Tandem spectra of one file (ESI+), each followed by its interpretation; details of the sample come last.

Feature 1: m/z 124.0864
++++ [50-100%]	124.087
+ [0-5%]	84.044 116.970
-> Best ion formula, uncertain: C6H10N3+. This scan alone may not settle the call. Elutes at 8.6 min.

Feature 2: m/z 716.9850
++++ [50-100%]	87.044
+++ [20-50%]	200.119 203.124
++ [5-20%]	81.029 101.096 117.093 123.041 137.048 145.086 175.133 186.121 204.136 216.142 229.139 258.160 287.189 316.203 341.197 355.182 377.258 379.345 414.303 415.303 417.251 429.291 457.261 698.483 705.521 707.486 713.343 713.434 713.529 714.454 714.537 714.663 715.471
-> Small ions: 145.086 C7H13O3+, 87.044 C4H7O2+. Elutes at 8.6 min.

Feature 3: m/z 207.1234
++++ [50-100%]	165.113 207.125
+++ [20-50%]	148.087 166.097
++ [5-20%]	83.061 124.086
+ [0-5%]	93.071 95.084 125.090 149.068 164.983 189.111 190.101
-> Composition C10H15N4O+; not identified further. This scan alone may not settle the call. (p = 0.96). Elutes at 8.6 min.
Peak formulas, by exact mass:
83.061 = C4H7N2+ (C6H8N2O lost)
148.087 = C8H10N3+ (C2H5NO lost)
165.113 = C8H13N4+ (C2H2O lost)
166.097 = C8H12N3O+ (C2H3N lost)
207.125 = precursor

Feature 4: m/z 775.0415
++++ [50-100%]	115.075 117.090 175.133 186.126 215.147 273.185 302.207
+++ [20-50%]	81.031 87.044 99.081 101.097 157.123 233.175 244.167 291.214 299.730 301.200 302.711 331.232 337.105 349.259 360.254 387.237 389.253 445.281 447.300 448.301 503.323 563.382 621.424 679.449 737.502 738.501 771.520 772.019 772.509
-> Small ions: 157.123 C9H17O2+, 115.075 C6H11O2+, 99.081 C6H11O+, 87.044 C4H7O2+. Elutes at 8.6 min.

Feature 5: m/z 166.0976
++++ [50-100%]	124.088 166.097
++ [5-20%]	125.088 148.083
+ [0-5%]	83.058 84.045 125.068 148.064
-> Composition C8H12N3O+; not identified further. This scan alone may not settle the call. Elutes at 8.6 min.

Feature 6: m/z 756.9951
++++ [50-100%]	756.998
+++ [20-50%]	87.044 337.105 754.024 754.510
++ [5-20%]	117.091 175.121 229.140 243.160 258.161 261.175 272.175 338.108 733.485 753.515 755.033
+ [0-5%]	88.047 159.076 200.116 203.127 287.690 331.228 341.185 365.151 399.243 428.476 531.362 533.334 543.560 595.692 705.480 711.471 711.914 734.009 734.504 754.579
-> Small ions: 159.076 C6H11N2O3+, 117.091 C6H13O2+, 87.044 C4H7O2+. Elutes at 8.7 min.

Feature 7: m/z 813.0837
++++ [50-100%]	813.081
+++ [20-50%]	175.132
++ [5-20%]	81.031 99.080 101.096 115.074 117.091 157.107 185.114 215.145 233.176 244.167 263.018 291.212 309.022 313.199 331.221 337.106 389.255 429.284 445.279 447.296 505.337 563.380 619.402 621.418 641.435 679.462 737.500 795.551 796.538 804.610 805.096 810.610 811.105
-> Small ions: 117.091 C6H13O2+, 101.096 C6H13O+, 99.080 C6H11O+. Elutes at 8.7 min.

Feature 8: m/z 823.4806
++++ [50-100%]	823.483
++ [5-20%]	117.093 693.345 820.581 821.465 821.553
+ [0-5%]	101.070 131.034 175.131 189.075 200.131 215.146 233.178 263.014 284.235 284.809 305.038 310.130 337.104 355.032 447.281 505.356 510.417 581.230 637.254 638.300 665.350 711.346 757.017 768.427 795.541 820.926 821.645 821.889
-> Best ion formula, uncertain: C42H72NaO14+. This scan alone may not settle the call. Elutes at 8.7 min.

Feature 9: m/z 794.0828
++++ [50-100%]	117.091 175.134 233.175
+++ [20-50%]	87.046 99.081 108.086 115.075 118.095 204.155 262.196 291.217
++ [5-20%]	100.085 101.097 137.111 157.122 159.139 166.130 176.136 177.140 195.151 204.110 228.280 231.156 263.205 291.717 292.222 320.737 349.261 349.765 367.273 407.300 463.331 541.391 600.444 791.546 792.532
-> Small ions: 157.122 C9H17O2+, 117.091 C6H13O2+, 115.075 C6H11O2+. Elutes at 8.7 min.

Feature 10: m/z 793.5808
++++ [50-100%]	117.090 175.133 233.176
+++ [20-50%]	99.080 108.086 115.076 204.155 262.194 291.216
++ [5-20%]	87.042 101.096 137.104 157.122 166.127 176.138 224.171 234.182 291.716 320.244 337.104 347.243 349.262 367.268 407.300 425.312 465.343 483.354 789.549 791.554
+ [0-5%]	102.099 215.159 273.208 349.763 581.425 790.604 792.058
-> Small ions: 157.122 C9H17O2+, 115.076 C6H11O2+. Elutes at 8.7 min.

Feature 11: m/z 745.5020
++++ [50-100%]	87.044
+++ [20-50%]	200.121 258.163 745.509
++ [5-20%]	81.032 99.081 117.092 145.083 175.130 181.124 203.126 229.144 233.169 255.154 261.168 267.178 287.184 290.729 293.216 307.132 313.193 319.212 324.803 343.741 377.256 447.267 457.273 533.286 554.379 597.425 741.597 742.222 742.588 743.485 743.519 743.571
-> Small ions: 99.081 C6H11O+, 87.044 C4H7O2+. Elutes at 8.7 min.

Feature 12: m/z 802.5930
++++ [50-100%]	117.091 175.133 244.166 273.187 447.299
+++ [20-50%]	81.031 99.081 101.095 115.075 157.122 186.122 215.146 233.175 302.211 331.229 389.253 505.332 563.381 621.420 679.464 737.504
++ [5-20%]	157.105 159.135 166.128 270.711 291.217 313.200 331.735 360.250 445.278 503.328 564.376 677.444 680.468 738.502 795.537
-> Small ions: 117.091 C6H13O2+, 115.075 C6H11O2+, 99.081 C6H11O+. Elutes at 8.8 min.

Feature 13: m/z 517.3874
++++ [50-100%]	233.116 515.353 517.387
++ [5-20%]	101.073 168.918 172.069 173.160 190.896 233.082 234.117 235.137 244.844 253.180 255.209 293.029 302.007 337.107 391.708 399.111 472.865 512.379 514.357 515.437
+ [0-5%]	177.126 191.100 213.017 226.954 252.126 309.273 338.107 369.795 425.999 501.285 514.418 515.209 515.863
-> Best ion formula, uncertain: C30H54NaO5+. This scan alone may not settle the call. Elutes at 8.8 min.

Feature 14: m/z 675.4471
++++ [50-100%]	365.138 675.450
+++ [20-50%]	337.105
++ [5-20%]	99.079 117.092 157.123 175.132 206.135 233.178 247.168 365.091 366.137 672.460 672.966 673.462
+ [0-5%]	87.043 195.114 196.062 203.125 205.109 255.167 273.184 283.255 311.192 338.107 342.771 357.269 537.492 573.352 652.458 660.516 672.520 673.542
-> Small ions: 157.123 C9H17O2+, 117.092 C6H13O2+. Elutes at 8.8 min.

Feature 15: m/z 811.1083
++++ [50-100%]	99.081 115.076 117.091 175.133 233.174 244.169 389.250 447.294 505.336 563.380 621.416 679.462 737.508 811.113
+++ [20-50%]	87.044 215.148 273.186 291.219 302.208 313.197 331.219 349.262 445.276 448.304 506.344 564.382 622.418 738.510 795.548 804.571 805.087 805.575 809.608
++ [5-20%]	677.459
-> Small ions: 117.091 C6H13O2+, 115.076 C6H11O2+, 99.081 C6H11O+, 87.044 C4H7O2+. Elutes at 8.8 min.

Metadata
Organism or sample type: Homo sapiens
MS platform: maXis
Preparation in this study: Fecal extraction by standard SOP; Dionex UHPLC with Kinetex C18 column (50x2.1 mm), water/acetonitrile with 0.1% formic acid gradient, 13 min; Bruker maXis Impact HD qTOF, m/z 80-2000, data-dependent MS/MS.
This injection: material: feces
Project: Danone fermentation study
Repository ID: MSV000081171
